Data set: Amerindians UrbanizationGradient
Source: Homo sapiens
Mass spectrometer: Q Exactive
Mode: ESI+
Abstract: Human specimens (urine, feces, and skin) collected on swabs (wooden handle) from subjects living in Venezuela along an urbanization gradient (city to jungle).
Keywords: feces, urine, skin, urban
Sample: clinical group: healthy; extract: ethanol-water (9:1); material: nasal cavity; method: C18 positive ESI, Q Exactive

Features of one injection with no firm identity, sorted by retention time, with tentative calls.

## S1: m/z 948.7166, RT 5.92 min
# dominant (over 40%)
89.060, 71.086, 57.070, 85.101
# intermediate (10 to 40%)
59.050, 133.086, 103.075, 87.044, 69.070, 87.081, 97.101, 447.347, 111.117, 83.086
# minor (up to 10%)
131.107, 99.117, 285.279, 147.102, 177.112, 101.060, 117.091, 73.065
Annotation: Tentative composition C48H102NO16+. Confidence 0.54.
Annotated peaks: m/z 57.070 C4H9+ | m/z 59.050 C3H7O+ | m/z 69.070 C5H9+ | m/z 71.086 C5H11+ | m/z 73.065 C4H9O+ | m/z 83.086 C6H11+ | m/z 85.101 C6H13+ | m/z 87.044 C4H7O2+ | m/z 87.081 C5H11O+ | m/z 89.060 C4H9O2+ | m/z 97.101 C7H13+ | m/z 99.117 C7H15+ | m/z 101.060 C5H9O2+ | m/z 103.075 C5H11O2+ | m/z 111.117 C8H15+ | m/z 117.091 C6H13O2+ | m/z 131.107 C7H15O2+ | m/z 133.086 C6H13O3+ | m/z 147.102 C7H15O3+ | m/z 177.112 C8H17O4+ | m/z 285.279 C18H37O2+ | m/z 447.347 C28H47O4+

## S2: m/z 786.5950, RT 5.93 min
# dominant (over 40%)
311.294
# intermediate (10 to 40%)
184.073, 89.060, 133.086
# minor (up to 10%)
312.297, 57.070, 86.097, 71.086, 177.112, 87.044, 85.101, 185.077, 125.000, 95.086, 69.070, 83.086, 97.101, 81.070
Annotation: By mass alone: 133.086 C6H13O3+, 89.060 C4H9O2+.

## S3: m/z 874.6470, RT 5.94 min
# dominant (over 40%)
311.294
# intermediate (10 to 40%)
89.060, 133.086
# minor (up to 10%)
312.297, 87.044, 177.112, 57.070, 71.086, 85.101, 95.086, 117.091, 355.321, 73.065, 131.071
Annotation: Ion C44H92NO15+, likely [M+NH4]+ of C44H88O15; structure open. Confidence 0.89.
Candidates for C44H88O15 [M+NH4]+, with the chance of each: 22% CCCCCCCCCCCCCCCCCC(=O)OCCOCCOCCOCCOCCOCCOCCOCCOCCOCCOCCOCCOCCO (in silico) | 78% not listed
Annotated peaks: m/z 89.060 C4H9O2+ | m/z 133.086 C6H13O3+ | m/z 311.294 C20H39O2+

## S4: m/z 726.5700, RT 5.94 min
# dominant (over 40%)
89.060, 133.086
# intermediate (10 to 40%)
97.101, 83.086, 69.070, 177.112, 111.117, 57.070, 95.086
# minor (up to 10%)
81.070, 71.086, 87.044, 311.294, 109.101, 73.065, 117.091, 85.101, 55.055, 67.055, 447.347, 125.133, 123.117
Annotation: [M+NH4]+ of C38H76O11; a weak lead is CCCCCCCCC=CCCCCCCCCOCCOCCOCCOCCOCCOCCOCCOCCOCCOCCO or something close to it. Likely class: Organooxygen compounds. Confidence 0.63.
Candidates for C38H76O11 [M+NH4]+, with the chance of each: 63% CCCCCCCCC=CCCCCCCCCOCCOCCOCCOCCOCCOCCOCCOCCOCCOCCO | 37% not listed
Annotated peaks: m/z 55.055 C4H7+ | m/z 57.070 C4H9+ | m/z 67.055 C5H7+ | m/z 69.070 C5H9+ | m/z 71.086 C5H11+ | m/z 73.065 C4H9O+ | m/z 81.070 C6H9+ | m/z 83.086 C6H11+ | m/z 85.101 C6H13+ | m/z 87.044 C4H7O2+ | m/z 95.086 C7H11+ | m/z 97.101 C7H13+ | m/z 109.101 C8H13+ | m/z 111.117 C8H15+ | m/z 117.091 C6H13O2+ | m/z 311.294 C20H39O2+

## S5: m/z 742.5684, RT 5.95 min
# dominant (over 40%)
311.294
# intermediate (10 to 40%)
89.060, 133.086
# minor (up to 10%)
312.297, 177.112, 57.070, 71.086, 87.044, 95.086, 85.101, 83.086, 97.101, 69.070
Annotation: [M+NH4]+ of C38H76O12; a weak lead is CCCCCCCCCCCCCCCCCC(=O)OCCOCCOCCOCCOCCOCCOCCOCCOCCOCCO or something close to it. Likely class: Fatty Acyls. Confidence 0.69.
Candidates for C38H76O12 [M+NH4]+, with the chance of each: 69% CCCCCCCCCCCCCCCCCC(=O)OCCOCCOCCOCCOCCOCCOCCOCCOCCOCCO | 31% not listed
Annotated peaks: m/z 89.060 C4H9O2+ | m/z 133.086 C6H13O3+ | m/z 311.294 C20H39O2+

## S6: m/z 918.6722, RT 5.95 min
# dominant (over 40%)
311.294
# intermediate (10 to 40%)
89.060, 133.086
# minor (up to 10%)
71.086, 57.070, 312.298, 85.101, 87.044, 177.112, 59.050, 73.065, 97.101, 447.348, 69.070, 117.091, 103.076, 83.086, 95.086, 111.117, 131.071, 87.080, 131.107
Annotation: [M+NH4]+ of C46H92O16; a weak lead is CCCCCCCCCCCCCCCCCC(=O)OCCOCCOCCOCCOCCOCCOCCOCCOCCOCCOCCOCCOCCOCCO or something close to it. Likely class: Fatty Acyls. Confidence 0.70.
Candidates for C46H92O16 [M+NH4]+, with the chance of each: 70% CCCCCCCCCCCCCCCCCC(=O)OCCOCCOCCOCCOCCOCCOCCOCCOCCOCCOCCOCCOCCOCCO | 30% not listed
Annotated peaks: m/z 57.070 C4H9+ | m/z 71.086 C5H11+ | m/z 85.101 C6H13+ | m/z 87.044 C4H7O2+ | m/z 89.060 C4H9O2+ | m/z 133.086 C6H13O3+ | m/z 177.112 C8H17O4+ | m/z 311.294 C20H39O2+

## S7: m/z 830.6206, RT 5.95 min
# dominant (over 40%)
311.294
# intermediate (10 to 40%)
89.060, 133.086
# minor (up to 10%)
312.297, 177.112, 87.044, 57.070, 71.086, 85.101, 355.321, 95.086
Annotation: [M+NH4]+ of C42H84O14; probably CCCCCCCCCCCCCCCCCC(=O)OCCOCCOCCOCCOCCOCCOCCOCCOCCOCCOCCOCCO or a near isomer. Likely class: Fatty Acyls. Confidence 0.73.
Candidates for C42H84O14 [M+NH4]+, with the chance of each: 73% CCCCCCCCCCCCCCCCCC(=O)OCCOCCOCCOCCOCCOCCOCCOCCOCCOCCOCCOCCO | 27% not listed
Annotated peaks: m/z 89.060 C4H9O2+ | m/z 133.086 C6H13O3+ | m/z 311.294 C20H39O2+

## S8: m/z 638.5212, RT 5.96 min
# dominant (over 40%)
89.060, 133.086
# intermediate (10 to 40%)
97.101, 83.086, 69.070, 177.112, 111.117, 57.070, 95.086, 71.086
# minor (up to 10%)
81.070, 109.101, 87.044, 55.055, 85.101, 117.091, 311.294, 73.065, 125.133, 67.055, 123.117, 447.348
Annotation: [M+NH4]+ of C34H68O9; a weak lead is CCCCCCCCC=CCCCCCCCCOCCOCCOCCOCCOCCOCCOCCOCCO or something close to it. Likely class: Organooxygen compounds. Confidence 0.53.
Candidates for C34H68O9 [M+NH4]+, with the chance of each: 53% CCCCCCCCC=CCCCCCCCCOCCOCCOCCOCCOCCOCCOCCOCCO | 6% CCCCCCCCC=CCCCCCCCCC(O)COCCOCCOCCOCCOCCOCCOCCO | 41% not listed
Annotated peaks: m/z 55.055 C4H7+ | m/z 57.070 C4H9+ | m/z 67.055 C5H7+ | m/z 69.070 C5H9+ | m/z 71.086 C5H11+ | m/z 73.065 C4H9O+ | m/z 81.070 C6H9+ | m/z 83.086 C6H11+ | m/z 85.101 C6H13+ | m/z 87.044 C4H7O2+ | m/z 95.086 C7H11+ | m/z 97.101 C7H13+ | m/z 109.101 C8H13+ | m/z 111.117 C8H15+ | m/z 117.091 C6H13O2+ | m/z 125.133 C9H17+ | m/z 311.294 C20H39O2+

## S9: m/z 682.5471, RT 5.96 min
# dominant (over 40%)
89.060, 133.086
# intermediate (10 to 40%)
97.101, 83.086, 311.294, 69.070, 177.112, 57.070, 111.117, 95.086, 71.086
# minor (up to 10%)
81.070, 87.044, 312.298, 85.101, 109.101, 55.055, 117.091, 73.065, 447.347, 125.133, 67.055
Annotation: [M+NH4]+ of C36H72O10; a weak lead is CCCCCCCCC=CCCCCCCCCOCCOCCOCCOCCOCCOCCOCCOCCOCCO or something close to it. Likely class: Organooxygen compounds. Confidence 0.58.
Candidates for C36H72O10 [M+NH4]+, with the chance of each: 58% CCCCCCCCC=CCCCCCCCCOCCOCCOCCOCCOCCOCCOCCOCCOCCO | 42% not listed
Annotated peaks: m/z 55.055 C4H7+ | m/z 57.070 C4H9+ | m/z 67.055 C5H7+ | m/z 69.070 C5H9+ | m/z 71.086 C5H11+ | m/z 73.065 C4H9O+ | m/z 81.070 C6H9+ | m/z 83.086 C6H11+ | m/z 85.101 C6H13+ | m/z 87.044 C4H7O2+ | m/z 95.086 C7H11+ | m/z 97.101 C7H13+ | m/z 109.101 C8H13+ | m/z 111.117 C8H15+ | m/z 117.091 C6H13O2+ | m/z 125.133 C9H17+ | m/z 311.294 C20H39O2+

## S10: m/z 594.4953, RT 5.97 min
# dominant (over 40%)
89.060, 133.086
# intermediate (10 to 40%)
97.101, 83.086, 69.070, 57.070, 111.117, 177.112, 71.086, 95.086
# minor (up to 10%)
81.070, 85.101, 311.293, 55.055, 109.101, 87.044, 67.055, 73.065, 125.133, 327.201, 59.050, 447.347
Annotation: [M+NH4]+ of C32H64O8; a weak lead is CCCCCCCCC=CCCCCCCCCOCCOCCOCCOCCOCCOCCOCCO or something close to it. Likely class: Organooxygen compounds. Confidence 0.60.
Candidates for C32H64O8 [M+NH4]+, with the chance of each: 60% CCCCCCCCC=CCCCCCCCCOCCOCCOCCOCCOCCOCCOCCO | 40% not listed
Annotated peaks: m/z 55.055 C4H7+ | m/z 57.070 C4H9+ | m/z 59.050 C3H7O+ | m/z 67.055 C5H7+ | m/z 69.070 C5H9+ | m/z 71.086 C5H11+ | m/z 73.065 C4H9O+ | m/z 81.070 C6H9+ | m/z 83.086 C6H11+ | m/z 85.101 C6H13+ | m/z 87.044 C4H7O2+ | m/z 95.086 C7H11+ | m/z 97.101 C7H13+ | m/z 109.101 C8H13+ | m/z 111.117 C8H15+ | m/z 125.133 C9H17+ | m/z 311.293 C20H39O2+ | m/z 327.201 C14H31O8+

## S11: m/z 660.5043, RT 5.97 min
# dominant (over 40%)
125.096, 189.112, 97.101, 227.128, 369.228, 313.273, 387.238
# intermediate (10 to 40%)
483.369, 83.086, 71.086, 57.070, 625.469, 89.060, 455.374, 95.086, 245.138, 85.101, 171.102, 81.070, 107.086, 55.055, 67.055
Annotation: Tentative composition C36H70NO9+.
Annotated peaks: m/z 55.055 C4H7+ | m/z 57.070 C4H9+ | m/z 67.055 C5H7+ | m/z 71.086 C5H11+ | m/z 81.070 C6H9+ | m/z 83.086 C6H11+ | m/z 85.101 C6H13+ | m/z 95.086 C7H11+ | m/z 97.101 C7H13+ | m/z 107.086 C8H11+ | m/z 171.102 C9H15O3+ | m/z 189.112 C9H17O4+ | m/z 227.128 C12H19O4+ | m/z 245.138 C12H21O5+ | m/z 313.273 C19H37O3+ | m/z 387.238 C20H35O7+ | m/z 455.374 C27H51O5+ | m/z 483.369 C28H51O6+ | m/z 625.469 C36H65O8+

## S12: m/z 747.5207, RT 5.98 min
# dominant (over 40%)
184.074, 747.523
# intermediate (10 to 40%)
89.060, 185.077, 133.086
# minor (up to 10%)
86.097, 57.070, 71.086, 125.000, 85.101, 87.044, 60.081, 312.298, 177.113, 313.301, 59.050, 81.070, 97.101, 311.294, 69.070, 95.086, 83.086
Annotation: By mass alone: 133.086 C6H13O3+, 89.060 C4H9O2+, 86.097 C5H12N+, 85.101 C6H13+, 71.086 C5H11+, 57.070 C4H9+.

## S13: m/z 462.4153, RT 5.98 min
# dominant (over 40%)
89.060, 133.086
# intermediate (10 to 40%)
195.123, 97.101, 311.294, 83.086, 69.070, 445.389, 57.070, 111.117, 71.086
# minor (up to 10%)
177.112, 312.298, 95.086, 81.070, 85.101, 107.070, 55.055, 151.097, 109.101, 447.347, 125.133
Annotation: [M+NH4]+ of C26H52O5; a weak lead is 2-[2-[2-(2-octadec-9-enoxyethoxy)ethoxy]ethoxy]ethanol, CCCCCCCCC=CCCCCCCCCOCCOCCOCCOCCO or something close to it. Likely class: Organooxygen compounds. Confidence 0.66.
Candidates for C26H52O5 [M+NH4]+, with the chance of each: 66% 2-[2-[2-(2-octadec-9-enoxyethoxy)ethoxy]ethoxy]ethanol, CCCCCCCCC=CCCCCCCCCOCCOCCOCCOCCO | 34% not listed
Annotated peaks: m/z 55.055 C4H7+ | m/z 57.070 C4H9+ | m/z 69.070 C5H9+ | m/z 71.086 C5H11+ | m/z 81.070 C6H9+ | m/z 83.086 C6H11+ | m/z 85.101 C6H13+ | m/z 95.086 C7H11+ | m/z 97.101 C7H13+ | m/z 107.070 C4H11O3+ | m/z 109.101 C8H13+ | m/z 111.117 C8H15+ | m/z 151.097 C6H15O4+ | m/z 195.123 C8H19O5+ | m/z 445.389 C26H53O5+

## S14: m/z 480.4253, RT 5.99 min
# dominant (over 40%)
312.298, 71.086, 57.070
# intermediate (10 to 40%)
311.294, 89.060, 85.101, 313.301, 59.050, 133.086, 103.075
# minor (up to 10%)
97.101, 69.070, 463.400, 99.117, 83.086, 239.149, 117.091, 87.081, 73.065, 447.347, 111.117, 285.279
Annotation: Ion formula C26H58NO6+; adduct and structure open. Likely class: Organooxygen compounds. A better scan would help confirm this. Confidence 0.92.
Annotated peaks: m/z 57.070 C4H9+ | m/z 59.050 C3H7O+ | m/z 69.070 C5H9+ | m/z 71.086 C5H11+ | m/z 85.101 C6H13+ | m/z 97.101 C7H13+ | m/z 99.117 C7H15+ | m/z 103.075 C5H11O2+ | m/z 463.400 C26H55O6+

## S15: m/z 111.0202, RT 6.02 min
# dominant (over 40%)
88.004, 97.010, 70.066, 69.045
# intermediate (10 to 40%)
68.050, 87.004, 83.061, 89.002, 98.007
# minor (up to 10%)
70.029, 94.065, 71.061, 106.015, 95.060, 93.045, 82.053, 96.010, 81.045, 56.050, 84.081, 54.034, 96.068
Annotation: No confident match or formula.

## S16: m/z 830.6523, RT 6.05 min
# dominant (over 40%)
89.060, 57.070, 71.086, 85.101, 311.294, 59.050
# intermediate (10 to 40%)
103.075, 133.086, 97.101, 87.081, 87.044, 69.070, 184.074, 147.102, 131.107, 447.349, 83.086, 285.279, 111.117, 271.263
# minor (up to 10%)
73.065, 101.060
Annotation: Tentative composition C43H92NO13+. Confidence 0.52.
Candidates for C43H88O13 [M+NH4]+, with the chance of each: 11% CCCCCCCCCCCCCOCC(C)OCC(C)OCC(C)OCC(C)OCC(C)OCC(C)OCCOCCOCCOCCOCCOCCO | 3% CCCCCCCCCCCCCCOCC(C)OCC(C)OCC(C)OCC(C)OCC(C)OCCOCCOCCOCCOCCOCCOCCO (in silico) | 86% not listed
Annotated peaks: m/z 57.070 C4H9+ | m/z 59.050 C3H7O+ | m/z 69.070 C5H9+ | m/z 71.086 C5H11+ | m/z 73.065 C4H9O+ | m/z 83.086 C6H11+ | m/z 85.101 C6H13+ | m/z 87.044 C4H7O2+ | m/z 87.081 C5H11O+ | m/z 89.060 C4H9O2+ | m/z 97.101 C7H13+ | m/z 101.060 C5H9O2+ | m/z 103.075 C5H11O2+ | m/z 111.117 C8H15+ | m/z 131.107 C7H15O2+ | m/z 133.086 C6H13O3+ | m/z 147.102 C7H15O3+ | m/z 184.074 C9H12O4+• | m/z 271.263 C17H35O2+ | m/z 285.279 C18H37O2+ | m/z 311.294 C20H39O2+ | m/z 447.349 C28H47O4+

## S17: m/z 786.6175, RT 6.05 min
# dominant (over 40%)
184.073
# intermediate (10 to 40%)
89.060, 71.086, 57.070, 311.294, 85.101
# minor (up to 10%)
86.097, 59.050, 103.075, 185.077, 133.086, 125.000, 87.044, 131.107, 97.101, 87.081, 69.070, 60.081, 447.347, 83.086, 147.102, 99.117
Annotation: By mass alone: 89.060 C4H9O2+, 86.097 C5H12N+, 85.101 C6H13+, 71.086 C5H11+, 59.050 C3H7O+, 57.070 C4H9+.

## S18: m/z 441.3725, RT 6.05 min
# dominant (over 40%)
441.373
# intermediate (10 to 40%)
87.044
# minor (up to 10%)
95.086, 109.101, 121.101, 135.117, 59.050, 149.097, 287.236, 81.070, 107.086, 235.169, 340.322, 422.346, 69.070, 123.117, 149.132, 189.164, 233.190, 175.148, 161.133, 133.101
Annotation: [M+H]+ of C30H48O2; probably 11-oxo-alpha-amyrin, CC1CCC2(C)CCC3(C)C(=CC(=O)C4C5(C)CCC(O)C(C)(C)C5CCC43C)C2C1C or a near isomer. Likely class: Prenol lipids. Confidence 0.78.
Candidates for C30H48O2 [M+H]+, with the chance of each: 28% 11-oxo-beta-amyrin, CC1(C)CCC2(C)CCC3(C)C(=CC(=O)C4C5(C)CCC(O)C(C)(C)C5CCC43C)C2C1 | 17% 11-oxo-alpha-amyrin, CC1CCC2(C)CCC3(C)C(=CC(=O)C4C5(C)CCC(O)C(C)(C)C5CCC43C)C2C1C | 55% not listed
Annotated peaks: m/z 59.050 C3H7O+ | m/z 69.070 C5H9+ | m/z 81.070 C6H9+ | m/z 87.044 C4H7O2+ | m/z 95.086 C7H11+ | m/z 107.086 C8H11+ | m/z 109.101 C8H13+ | m/z 123.117 C9H15+ | m/z 133.101 C10H13+ | m/z 135.117 C10H15+ | m/z 149.097 C10H13O+ | m/z 149.132 C11H17+ | m/z 161.133 C12H17+ | m/z 175.148 C13H19+ | m/z 189.164 C14H21+ | m/z 233.190 C16H25O+ | m/z 235.169 C15H23O2+ | m/z 287.236 C20H31O+ | m/z 441.373 C30H49O2+ precursor

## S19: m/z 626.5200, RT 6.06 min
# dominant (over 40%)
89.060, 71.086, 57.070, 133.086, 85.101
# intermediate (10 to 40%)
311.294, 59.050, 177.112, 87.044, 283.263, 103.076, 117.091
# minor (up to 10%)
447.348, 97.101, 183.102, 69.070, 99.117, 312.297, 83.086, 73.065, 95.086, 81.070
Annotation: [M+NH4]+ of C33H68O9; a weak lead is CCCCCCCCCCCCCCCCCOCCOCCOCCOCCOCCOCCOCCOCCO or something close to it. Likely class: Organooxygen compounds. Confidence 0.52.
Candidates for C33H68O9 [M+NH4]+, with the chance of each: 39% CCCCCCCCCCCCCCCCCOCCOCCOCCOCCOCCOCCOCCOCCO | 7% CCCCCCCCCCCCCCCOCC(C)OCC(C)OCCOCCOCCOCCOCCOCCO | 54% not listed
Annotated peaks: m/z 57.070 C4H9+ | m/z 59.050 C3H7O+ | m/z 69.070 C5H9+ | m/z 71.086 C5H11+ | m/z 73.065 C4H9O+ | m/z 81.070 C6H9+ | m/z 83.086 C6H11+ | m/z 85.101 C6H13+ | m/z 87.044 C4H7O2+ | m/z 95.086 C7H11+ | m/z 97.101 C7H13+ | m/z 99.117 C7H15+ | m/z 103.076 C5H11O2+ | m/z 117.091 C6H13O2+ | m/z 183.102 C10H15O3+ | m/z 283.263 C18H35O2+ | m/z 311.294 C20H39O2+

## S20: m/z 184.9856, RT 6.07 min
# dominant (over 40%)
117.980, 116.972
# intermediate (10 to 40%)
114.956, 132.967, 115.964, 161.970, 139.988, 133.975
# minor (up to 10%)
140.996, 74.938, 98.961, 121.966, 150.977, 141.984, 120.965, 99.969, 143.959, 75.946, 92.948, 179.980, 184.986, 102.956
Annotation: Likely inorganic or metal-containing ion. Confidence 0.80.

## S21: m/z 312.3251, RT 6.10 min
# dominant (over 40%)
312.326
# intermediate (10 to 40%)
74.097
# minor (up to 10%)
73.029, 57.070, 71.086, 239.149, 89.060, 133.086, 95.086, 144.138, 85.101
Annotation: [M+H]+ of C20H41NO; a weak lead is N,N-diethylhexadecanamide, CCCCCCCCCCCCCCCC(=O)N(CC)CC or something close to it. Likely class: Fatty Acyls. Confidence 0.68.
Candidates for C20H41NO [M+H]+, with the chance of each: 68% N,N-diethylhexadecanamide, CCCCCCCCCCCCCCCC(=O)N(CC)CC | 32% not listed
Annotated peaks: m/z 57.070 C4H9+ | m/z 71.086 C5H11+ | m/z 74.097 C4H12N+ | m/z 85.101 C6H13+ | m/z 95.086 C7H11+ | m/z 144.138 C8H18NO+ | m/z 312.326 C20H42NO+ precursor

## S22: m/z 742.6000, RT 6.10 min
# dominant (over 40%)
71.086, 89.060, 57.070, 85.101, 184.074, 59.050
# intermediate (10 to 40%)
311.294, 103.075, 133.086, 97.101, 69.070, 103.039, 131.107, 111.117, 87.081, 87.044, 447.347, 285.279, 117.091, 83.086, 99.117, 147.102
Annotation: By mass alone: 133.086 C6H13O3+, 131.107 C7H15O2+, 117.091 C6H13O2+, 111.117 C8H15+, 103.075 C5H11O2+, 103.039 C4H7O3+, 99.117 C7H15+, 97.101 C7H13+, 89.060 C4H9O2+, 87.081 C5H11O+, 87.044 C4H7O2+, 85.101 C6H13+, 83.086 C6H11+, 71.086 C5H11+, 69.070 C5H9+, 59.050 C3H7O+, 57.070 C4H9+.
